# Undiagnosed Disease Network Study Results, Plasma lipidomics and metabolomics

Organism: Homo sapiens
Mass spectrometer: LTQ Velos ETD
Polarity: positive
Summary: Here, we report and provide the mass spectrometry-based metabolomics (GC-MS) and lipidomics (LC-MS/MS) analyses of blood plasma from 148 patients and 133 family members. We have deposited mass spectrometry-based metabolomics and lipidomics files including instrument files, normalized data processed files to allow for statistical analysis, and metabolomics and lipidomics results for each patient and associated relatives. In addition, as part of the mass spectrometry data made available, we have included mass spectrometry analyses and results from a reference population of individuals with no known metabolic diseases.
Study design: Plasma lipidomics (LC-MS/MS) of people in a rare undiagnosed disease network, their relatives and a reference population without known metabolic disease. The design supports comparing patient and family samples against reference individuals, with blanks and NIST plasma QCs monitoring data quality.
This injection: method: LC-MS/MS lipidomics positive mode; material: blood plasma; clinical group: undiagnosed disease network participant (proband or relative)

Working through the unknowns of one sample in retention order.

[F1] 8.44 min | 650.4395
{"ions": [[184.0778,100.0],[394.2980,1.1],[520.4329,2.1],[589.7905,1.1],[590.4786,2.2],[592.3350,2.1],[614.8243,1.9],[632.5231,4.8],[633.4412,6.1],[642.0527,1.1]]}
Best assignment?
Best ion formula, uncertain: C33H65NO9P+. Some main peaks are unassigned, so the spectrum may be mixed.

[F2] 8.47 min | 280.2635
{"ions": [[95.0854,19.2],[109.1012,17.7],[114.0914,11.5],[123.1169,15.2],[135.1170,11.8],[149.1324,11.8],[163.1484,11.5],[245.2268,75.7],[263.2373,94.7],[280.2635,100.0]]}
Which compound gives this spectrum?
Ion C18H34NO+, likely [M+H]+ of C18H33NO; structure open. (p = 0.88).
Peak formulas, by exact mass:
95.0854 C7H11+
109.1012 C8H13+
114.0914 C6H12NO+
123.1169 C9H15+
135.1170 C10H15+
149.1324 C11H17+
163.1484 C12H19+
245.2268 C18H29+ loss of H2O + NH3
263.2373 C18H31O+ loss of NH3
280.2635 C18H34NO+ (precursor)

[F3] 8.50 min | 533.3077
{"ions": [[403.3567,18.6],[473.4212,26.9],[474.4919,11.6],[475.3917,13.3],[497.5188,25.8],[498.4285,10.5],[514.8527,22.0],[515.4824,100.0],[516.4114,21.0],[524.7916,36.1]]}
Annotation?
Best ion formula, uncertain: C28H46NaO8+. This scan alone may not settle the call.

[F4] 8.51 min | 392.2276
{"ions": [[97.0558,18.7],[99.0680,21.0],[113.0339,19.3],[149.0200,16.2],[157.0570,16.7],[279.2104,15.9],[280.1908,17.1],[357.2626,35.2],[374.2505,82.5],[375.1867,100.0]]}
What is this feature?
Best ion formula, uncertain: C18H34NO8+. This scan alone may not settle the call.

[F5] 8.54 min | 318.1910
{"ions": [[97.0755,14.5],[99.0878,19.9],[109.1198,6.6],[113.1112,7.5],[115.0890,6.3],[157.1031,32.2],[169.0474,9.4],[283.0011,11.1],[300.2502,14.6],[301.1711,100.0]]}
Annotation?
Best ion formula, uncertain: C15H28NO6+. This scan alone may not settle the call. Some main peaks are unassigned, so the spectrum may be mixed.

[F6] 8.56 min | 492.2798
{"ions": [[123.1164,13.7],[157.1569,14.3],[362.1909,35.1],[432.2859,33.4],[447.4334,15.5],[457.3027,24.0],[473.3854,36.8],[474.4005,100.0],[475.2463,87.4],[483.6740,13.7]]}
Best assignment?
Best ion formula, uncertain: C23H42NO10+. This scan alone may not settle the call.

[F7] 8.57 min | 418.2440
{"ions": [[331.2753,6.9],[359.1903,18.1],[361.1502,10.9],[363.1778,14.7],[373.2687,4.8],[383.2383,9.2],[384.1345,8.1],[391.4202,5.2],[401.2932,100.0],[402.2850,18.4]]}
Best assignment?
Best ion formula, uncertain: C20H36NO8+. This scan alone may not settle the call. Some main peaks are unassigned, so the spectrum may be mixed.

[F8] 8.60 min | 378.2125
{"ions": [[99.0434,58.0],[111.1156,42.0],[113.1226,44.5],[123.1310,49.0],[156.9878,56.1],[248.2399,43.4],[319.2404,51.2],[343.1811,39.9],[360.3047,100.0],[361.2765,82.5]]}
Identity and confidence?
Best ion formula, uncertain: C17H32NO8+. This scan alone may not settle the call.

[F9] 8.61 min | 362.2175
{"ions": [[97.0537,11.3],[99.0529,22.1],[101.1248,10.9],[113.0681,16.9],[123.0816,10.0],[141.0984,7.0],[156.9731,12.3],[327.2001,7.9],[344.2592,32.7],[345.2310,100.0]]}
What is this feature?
The ion is C17H32NO7+. This scan alone may not settle the call.

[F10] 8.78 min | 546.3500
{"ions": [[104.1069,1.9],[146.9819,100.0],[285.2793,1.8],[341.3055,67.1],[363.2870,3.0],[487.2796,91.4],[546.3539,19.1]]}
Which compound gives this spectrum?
Likely the lipid LPC 18:0 (C26H54NO7P, [M+Na]+). (p = 0.74).
Peak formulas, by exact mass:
146.9819 C2H5NaO4P+
341.3055 C21H41O3+
487.2796 C23H45NaO7P+ loss of C3H9N
546.3539 C26H54NNaO7P+ (precursor)

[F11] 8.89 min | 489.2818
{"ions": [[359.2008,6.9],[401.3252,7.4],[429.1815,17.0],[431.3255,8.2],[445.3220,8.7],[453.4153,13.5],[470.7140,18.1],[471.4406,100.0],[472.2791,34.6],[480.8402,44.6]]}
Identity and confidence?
Best ion formula, uncertain: C26H42NaO7+. This scan alone may not settle the call.

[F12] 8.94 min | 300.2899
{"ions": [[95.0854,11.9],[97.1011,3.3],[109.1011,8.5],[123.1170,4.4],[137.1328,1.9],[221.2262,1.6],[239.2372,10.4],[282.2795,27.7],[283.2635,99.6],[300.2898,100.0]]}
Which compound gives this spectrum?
[M+H]+ of C18H37NO2; probably Palmitoylethanolamide, CCCCCCCCCCCCCCCC(=O)NCCO or a near isomer. Class: Organonitrogen compounds. (p = 0.75).
Possible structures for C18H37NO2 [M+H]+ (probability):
Palmitoylethanolamide, CCCCCCCCCCCCCCCC(=O)NCCO (0.75)
2-aminoethyl hexadecanoate, CCCCCCCCCCCCCCCC(=O)OCCN (0.04)
something else (0.21)
Peak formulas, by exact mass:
95.0854 C7H11+
109.1011 C8H13+
123.1170 C9H15+
239.2372 C16H31O+ loss of C2H7NO
282.2795 C18H36NO+ loss of H2O
283.2635 C18H35O2+ loss of NH3
300.2898 C18H38NO2+ (precursor)

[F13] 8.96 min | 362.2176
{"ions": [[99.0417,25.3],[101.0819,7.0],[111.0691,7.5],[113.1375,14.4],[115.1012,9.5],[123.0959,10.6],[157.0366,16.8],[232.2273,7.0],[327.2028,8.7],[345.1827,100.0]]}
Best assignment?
The ion is C17H32NO7+. This scan alone may not settle the call.

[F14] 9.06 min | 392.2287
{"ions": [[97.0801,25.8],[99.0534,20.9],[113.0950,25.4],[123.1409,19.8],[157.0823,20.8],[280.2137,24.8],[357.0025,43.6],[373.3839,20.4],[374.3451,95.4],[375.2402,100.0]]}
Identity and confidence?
Best ion formula, uncertain: C18H34NO8+. This scan alone may not settle the call.

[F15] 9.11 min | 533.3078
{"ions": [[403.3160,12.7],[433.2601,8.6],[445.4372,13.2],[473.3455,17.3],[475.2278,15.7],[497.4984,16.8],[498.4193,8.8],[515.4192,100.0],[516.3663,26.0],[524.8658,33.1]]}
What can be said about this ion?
Best ion formula, uncertain: C28H46NaO8+. This scan alone may not settle the call.

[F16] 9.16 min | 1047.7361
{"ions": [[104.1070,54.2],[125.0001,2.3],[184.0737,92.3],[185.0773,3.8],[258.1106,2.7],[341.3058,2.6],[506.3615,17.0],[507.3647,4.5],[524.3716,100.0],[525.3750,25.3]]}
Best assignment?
The ion is C52H109N2O14P2+. Class: Glycerophospholipids. (p = 0.99).
Peak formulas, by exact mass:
104.1070 C5H14NO+
184.0737 C5H15NO4P+

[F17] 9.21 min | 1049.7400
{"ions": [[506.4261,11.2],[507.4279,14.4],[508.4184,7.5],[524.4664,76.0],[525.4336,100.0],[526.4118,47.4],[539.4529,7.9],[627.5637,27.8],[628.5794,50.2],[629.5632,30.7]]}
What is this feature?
The ion is C52H109N2O14P2+. The selected precursor is its M+2 isotope peak.

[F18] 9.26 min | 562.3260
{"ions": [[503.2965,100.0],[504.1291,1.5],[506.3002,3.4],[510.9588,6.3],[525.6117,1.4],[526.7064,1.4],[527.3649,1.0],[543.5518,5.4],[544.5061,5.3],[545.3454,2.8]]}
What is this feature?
The ion is C26H54KNO7P+. This scan alone may not settle the call. Some main peaks are unassigned, so the spectrum may be mixed.

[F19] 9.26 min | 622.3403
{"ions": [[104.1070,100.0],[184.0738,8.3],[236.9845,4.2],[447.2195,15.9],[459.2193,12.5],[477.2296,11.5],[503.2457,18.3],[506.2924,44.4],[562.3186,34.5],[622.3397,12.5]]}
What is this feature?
Losses from the precursor: C2H4O2 to 562.3186. Fragments with one fitting formula: 104.1070 C5H14NO+. Often a marker: 104.1070 (choline); isomers are possible. No formula scored well. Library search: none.

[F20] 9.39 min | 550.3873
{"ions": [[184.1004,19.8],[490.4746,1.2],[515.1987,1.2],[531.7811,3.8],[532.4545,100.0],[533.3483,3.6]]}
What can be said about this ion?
The ion is C28H57NO7P+. This scan alone may not settle the call. Some main peaks are unassigned, so the spectrum may be mixed.

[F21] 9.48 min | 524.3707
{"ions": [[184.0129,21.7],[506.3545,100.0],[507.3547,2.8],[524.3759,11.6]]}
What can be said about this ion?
The ion is C26H55NO7P+.

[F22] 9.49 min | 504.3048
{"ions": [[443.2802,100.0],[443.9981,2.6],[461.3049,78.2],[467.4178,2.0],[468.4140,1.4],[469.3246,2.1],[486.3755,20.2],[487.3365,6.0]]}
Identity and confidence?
Best ion formula, uncertain: C23H48NNaO7P+. This scan alone may not settle the call.

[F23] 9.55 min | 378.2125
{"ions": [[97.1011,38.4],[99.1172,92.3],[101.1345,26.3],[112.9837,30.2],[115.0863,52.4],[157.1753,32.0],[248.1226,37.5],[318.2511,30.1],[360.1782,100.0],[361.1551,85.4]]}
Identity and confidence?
Fragments with one fitting formula: 115.0863 C5H11N2O+, 99.1172 C7H15+, 97.1011 C7H13+. No formula scored well. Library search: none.

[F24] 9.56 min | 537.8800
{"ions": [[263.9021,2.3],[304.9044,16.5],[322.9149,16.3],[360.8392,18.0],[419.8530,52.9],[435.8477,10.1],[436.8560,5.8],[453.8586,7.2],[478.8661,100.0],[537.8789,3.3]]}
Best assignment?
Likely inorganic or metal-containing ion. (p = 0.80)

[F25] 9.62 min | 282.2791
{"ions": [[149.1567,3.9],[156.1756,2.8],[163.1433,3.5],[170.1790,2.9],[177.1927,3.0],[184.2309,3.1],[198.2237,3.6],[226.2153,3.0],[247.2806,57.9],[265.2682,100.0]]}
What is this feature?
The ion is C18H36NO+. This scan alone may not settle the call. Some main peaks are unassigned, so the spectrum may be mixed.

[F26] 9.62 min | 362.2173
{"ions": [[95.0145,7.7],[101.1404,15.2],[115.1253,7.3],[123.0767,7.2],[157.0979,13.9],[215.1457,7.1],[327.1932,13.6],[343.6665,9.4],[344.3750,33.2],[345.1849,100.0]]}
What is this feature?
The ion is C17H32NO7+. This scan alone may not settle the call.

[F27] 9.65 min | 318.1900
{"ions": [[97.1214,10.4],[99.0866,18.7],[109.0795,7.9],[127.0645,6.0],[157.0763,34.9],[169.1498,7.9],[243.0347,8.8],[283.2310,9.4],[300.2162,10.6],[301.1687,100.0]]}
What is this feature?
Best ion formula, uncertain: C15H28NO6+. This scan alone may not settle the call. Some main peaks are unassigned, so the spectrum may be mixed.

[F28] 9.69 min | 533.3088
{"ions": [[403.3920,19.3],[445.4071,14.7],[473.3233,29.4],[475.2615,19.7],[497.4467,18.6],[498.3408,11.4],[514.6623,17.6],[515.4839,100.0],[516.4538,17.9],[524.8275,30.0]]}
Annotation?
Best ion formula, uncertain: C30H45O8+. This scan alone may not settle the call.

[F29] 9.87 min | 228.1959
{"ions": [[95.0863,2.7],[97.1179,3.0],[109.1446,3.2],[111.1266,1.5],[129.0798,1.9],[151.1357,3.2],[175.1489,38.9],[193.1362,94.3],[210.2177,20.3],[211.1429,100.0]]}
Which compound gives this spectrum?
Best ion formula, uncertain: C13H26NO2+. Some main peaks are unassigned, so the spectrum may be mixed.

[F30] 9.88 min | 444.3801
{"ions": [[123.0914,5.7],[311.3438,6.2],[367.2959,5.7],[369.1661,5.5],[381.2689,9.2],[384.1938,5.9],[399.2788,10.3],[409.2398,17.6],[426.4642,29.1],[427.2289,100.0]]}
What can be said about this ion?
Likely siloxane background ion. This scan alone may not settle the call. (p = 0.93)
